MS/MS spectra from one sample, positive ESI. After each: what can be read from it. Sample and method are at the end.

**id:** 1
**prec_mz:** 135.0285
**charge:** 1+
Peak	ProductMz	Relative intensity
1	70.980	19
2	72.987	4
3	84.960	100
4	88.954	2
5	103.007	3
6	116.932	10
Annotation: Likely inorganic or metal-containing ion. tR 4.4 min.

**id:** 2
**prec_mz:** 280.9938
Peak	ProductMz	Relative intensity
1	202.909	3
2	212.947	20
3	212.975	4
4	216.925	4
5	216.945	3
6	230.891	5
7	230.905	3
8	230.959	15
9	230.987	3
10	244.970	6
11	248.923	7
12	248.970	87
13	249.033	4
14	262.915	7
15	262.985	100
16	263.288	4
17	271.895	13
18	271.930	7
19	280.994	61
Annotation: Likely inorganic or metal-containing ion. tR 5.0 min.

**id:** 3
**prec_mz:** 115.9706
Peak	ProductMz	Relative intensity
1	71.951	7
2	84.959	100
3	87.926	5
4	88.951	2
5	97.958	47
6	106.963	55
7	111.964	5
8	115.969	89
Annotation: Likely inorganic or metal-containing ion. tR 5.0 min.

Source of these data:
Mass spectrometer: 6545 Q-TOF LC/MS
Run type: blank
Project: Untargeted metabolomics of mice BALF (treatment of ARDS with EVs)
